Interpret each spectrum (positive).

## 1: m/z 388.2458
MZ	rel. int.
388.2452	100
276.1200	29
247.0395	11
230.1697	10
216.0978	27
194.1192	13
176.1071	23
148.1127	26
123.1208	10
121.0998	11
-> Small ions: 148.1127 C10H14N+. No formula scored well. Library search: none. Elutes at 6.5 min.

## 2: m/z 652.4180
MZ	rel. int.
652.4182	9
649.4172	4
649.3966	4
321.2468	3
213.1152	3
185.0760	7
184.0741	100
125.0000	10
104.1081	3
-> Tentatively the lipid PC 24:1;O2 (C32H62NO10P, [M+H]+). Elutes at 6.0 min.
Assigned peaks: 125.0000 = C2H6O4P+; 184.0741 = C5H15NO4P+; 652.4182 = precursor

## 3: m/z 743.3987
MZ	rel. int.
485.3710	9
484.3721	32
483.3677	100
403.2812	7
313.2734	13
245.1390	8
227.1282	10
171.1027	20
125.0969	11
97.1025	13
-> Likely the lipid PI 25:1;O2 (C34H63O15P, [M+H]+). A better scan would help confirm this. Elutes at 6.0 min.
Assigned peaks: 125.0969 = C8H13O+; 227.1282 = C12H19O4+; 245.1390 = C12H21O5+; 313.2734 = C19H37O3+; 483.3677 = C28H51O6+

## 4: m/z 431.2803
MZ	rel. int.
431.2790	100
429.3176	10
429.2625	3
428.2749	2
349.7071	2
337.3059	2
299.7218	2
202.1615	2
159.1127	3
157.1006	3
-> Small ions: 157.1006 C12H13+. No formula scored well. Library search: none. Elutes at 6.2 min.

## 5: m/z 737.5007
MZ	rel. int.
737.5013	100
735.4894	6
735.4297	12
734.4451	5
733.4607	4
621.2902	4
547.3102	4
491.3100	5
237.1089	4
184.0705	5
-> No formula scored well. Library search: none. Elutes at 6.1 min.

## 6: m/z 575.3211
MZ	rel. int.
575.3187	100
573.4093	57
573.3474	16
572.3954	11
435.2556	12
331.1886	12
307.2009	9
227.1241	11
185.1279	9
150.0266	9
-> No formula scored well. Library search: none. Elutes at 6.0 min.

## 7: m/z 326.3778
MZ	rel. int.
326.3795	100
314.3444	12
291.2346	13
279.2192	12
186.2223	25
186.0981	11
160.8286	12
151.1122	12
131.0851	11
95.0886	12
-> Tentative composition C22H48N+. Elutes at 6.1 min.

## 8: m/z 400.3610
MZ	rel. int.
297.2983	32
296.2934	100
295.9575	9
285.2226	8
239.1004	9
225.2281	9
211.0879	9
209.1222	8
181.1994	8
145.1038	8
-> Tentative composition C23H47N2O3+. What was isolated is the M+1 isotope of that ion. Elutes at 5.5 min.

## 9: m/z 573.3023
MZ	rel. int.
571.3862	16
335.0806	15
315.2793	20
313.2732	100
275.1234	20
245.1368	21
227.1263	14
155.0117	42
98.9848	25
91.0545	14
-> Tentatively the lipid LPI 16:0 (C25H49O12P, [M+H]+). Elutes at 5.5 min.
Assigned peaks: 91.0545 = C7H7+; 98.9848 = H4O4P+; 227.1263 = C12H19O4+; 245.1368 = C12H21O5+; 313.2732 = C19H37O3+

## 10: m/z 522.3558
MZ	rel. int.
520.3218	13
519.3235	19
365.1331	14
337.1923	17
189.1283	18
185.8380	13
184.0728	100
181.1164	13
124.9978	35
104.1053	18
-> Ion formula C26H53NO7P+; adduct and structure open. Much of the strong signal is not assigned to this ion. Elutes at 5.7 min.

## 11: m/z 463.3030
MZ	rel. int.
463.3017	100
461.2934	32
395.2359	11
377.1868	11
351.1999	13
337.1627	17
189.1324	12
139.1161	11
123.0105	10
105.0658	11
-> Small ions: 105.0658 C3H9N2O2+. No formula scored well. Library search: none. Elutes at 6.1 min.

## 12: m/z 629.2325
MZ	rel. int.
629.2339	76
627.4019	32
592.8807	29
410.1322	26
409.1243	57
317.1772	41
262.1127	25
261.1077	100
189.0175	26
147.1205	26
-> No formula scored well. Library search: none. Elutes at 6.5 min.

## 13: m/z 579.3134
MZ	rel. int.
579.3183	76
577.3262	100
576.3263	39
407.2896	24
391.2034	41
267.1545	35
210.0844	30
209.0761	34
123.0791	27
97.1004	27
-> Small ions: 97.1004 C7H13+. No formula scored well. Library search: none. Elutes at 5.9 min.

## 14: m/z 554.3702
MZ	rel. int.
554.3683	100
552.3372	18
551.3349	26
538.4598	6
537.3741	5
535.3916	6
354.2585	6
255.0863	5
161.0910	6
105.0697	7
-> Small ions: 161.0910 C6H13N2O3+, 105.0697 C8H9+. No formula scored well. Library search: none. Elutes at 6.5 min.

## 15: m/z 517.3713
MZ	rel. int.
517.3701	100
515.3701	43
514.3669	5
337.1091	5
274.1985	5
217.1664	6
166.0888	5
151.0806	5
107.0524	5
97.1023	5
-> No formula scored well. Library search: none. Elutes at 6.3 min.

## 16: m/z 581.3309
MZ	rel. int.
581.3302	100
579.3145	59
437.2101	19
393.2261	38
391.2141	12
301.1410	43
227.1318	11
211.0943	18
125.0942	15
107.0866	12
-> Ion formula C29H50NaO10+; adduct and structure open. Class: Glycerolipids. Elutes at 6.0 min.
Assigned peaks: 125.0942 = C6H14NaO+; 211.0943 = C9H16NaO4+; 301.1410 = C16H22NaO4+; 581.3302 = precursor

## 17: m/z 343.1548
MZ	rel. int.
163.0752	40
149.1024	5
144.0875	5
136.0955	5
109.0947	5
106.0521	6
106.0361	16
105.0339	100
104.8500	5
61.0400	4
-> [M+H]+ of C20H22O5; best candidate, uncertain: Di(propylene glycol) dibenzoate, CC(COCC(C)OC(=O)c1ccccc1)OC(=O)c1ccccc1. Class: Benzene and substituted derivatives. Elutes at 5.7 min.
Assigned peaks: 105.0339 = C7H5O+; 163.0752 = C10H11O2+
Structure candidates for C20H22O5 [M+H]+, most likely first: Di(propylene glycol) dibenzoate, CC(COCC(C)OC(=O)c1ccccc1)OC(=O)c1ccccc1, p=58%; 2-(2-benzoyloxypropoxy)propyl benzoate, CC(COC(=O)c1ccccc1)OCC(C)OC(=O)c1ccccc1, p=15%; 3-(3-benzoyloxypropoxy)propyl benzoate, O=C(OCCCOCCCOC(=O)c1ccccc1)c1ccccc1, p=11%; 2-(1-benzoyloxypropan-2-yloxy)propyl benzoate, CC(COC(=O)c1ccccc1)OC(C)COC(=O)c1ccccc1, p=6%; something else, p=10%

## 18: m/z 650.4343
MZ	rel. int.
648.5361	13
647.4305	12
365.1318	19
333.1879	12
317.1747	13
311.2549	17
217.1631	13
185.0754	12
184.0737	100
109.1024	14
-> Tentative composition C33H65NO9P+. A better scan would help confirm this. Elutes at 6.5 min.

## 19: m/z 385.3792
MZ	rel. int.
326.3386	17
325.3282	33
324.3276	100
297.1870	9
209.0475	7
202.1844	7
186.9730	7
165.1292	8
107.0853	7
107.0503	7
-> Tentative composition C23H49N2O2+. Elutes at 5.9 min.
Assigned peaks: 107.0853 = C8H11+; 324.3276 = C21H42NO+ (C2H7NO lost)
Structure candidates for C23H48N2O2 [M+H]+, most likely first: N,N-dimethyl-3-(octadecanoylamino)propan-1-amine oxide, CCCCCCCCCCCCCCCCCC(=O)NCCC[N+](C)(C)[O-], p=10%; something else, p=90%

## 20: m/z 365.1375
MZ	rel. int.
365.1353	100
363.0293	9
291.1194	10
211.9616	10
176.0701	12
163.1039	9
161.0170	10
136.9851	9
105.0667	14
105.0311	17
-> Tentative composition C20H22NaO5+. Another ion of the same compound would help confirm this. Elutes at 5.7 min.

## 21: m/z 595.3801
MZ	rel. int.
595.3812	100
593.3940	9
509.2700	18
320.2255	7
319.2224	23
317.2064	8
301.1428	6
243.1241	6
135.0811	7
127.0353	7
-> Ion formula C31H56NaO9+; adduct and structure open. A better scan would help confirm this. Elutes at 6.0 min.

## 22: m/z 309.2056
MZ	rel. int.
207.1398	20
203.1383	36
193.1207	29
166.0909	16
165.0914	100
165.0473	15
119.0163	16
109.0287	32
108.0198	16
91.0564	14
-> Tentative composition C18H29O4+. Much of the strong signal is not assigned to this ion. Elutes at 5.6 min.

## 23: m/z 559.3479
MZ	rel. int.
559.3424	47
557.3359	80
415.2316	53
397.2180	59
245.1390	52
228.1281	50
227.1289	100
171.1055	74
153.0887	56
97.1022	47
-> Ion formula C29H51O10+; adduct and structure open. A better scan would help confirm this. Elutes at 6.0 min.

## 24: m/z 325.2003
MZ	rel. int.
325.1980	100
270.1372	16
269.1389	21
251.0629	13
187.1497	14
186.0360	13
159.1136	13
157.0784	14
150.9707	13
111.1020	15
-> Mass differences fit C4H8 to 269.1389. No formula scored well. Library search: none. Elutes at 6.3 min.

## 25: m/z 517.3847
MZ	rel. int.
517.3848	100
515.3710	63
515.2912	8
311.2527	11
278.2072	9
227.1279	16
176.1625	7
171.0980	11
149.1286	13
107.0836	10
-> No formula scored well. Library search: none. Elutes at 6.0 min.

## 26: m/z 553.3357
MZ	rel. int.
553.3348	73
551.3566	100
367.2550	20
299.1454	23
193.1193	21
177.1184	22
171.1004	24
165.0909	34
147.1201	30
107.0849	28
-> Small ions: 107.0849 C8H11+. No formula scored well. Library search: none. Elutes at 6.0 min.

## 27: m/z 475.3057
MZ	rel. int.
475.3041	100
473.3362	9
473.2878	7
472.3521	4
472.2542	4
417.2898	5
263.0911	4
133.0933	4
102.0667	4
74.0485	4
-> Tentative composition C28H43O6+. A better scan would help confirm this. Elutes at 6.1 min.

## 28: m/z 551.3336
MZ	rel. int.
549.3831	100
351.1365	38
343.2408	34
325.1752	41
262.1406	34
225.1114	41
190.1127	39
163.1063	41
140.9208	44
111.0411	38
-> Tentative composition C32H48NaO6+. Another ion of the same compound would help confirm this. Elutes at 6.5 min.

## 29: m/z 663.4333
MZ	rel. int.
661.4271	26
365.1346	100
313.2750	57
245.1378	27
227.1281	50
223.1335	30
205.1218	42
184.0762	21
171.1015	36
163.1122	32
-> Small ions: 163.1122 C11H15O+. No formula scored well. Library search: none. Elutes at 5.9 min.

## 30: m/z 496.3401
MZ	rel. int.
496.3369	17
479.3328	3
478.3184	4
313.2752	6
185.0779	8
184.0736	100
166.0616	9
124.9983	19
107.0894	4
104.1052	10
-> Ion formula C24H51NO7P+; adduct and structure open. A better scan would help confirm this. Elutes at 5.6 min.
Assigned peaks: 184.0736 = C5H15NO4P+; 313.2752 = C19H37O3+; 496.3369 = precursor

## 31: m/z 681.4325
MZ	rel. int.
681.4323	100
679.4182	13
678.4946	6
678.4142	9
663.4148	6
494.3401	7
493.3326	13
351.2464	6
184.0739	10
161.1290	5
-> No formula scored well. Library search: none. Elutes at 6.4 min.

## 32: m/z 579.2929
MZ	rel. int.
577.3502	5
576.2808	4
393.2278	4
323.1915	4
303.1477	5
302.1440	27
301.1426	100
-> Tentative composition C32H44NaO8+. A better scan would help confirm this. Elutes at 6.0 min.
Assigned peaks: 393.2278 = C22H33O6+

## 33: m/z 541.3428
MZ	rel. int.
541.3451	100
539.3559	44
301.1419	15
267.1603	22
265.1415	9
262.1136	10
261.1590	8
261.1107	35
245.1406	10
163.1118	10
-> No formula scored well. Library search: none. Elutes at 6.0 min.

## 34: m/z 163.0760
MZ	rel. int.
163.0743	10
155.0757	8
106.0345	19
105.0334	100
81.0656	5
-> Likely formula C10H10O2 ([M+H]+, ion C10H11O2+). Elutes at 5.9 min.
Assigned peaks: 105.0334 = C7H5O+ (C3H6O lost); 163.0743 = precursor
Structure candidates for C10H10O2 [M+H]+, most likely first: Allyl benzoate, C=CCOC(=O)c1ccccc1, p=35%; 1-(7-methoxycyclohepta-1,3,4,6-tetraen-1-yl)ethanone, COC1=CC=C=CC=C1C(C)=O, p=6%; Benzoylacetone, CC(=O)CC(=O)c1ccccc1, p=6%; something else, p=53%

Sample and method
Species named by the depositors: Homo sapiens
Acquired on: maXis
Preparation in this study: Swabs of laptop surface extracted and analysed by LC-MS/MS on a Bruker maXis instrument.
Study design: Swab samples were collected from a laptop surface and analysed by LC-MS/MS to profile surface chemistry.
Setting: laptop surface
Material: laptop surface swab
Dataset: laptop v3
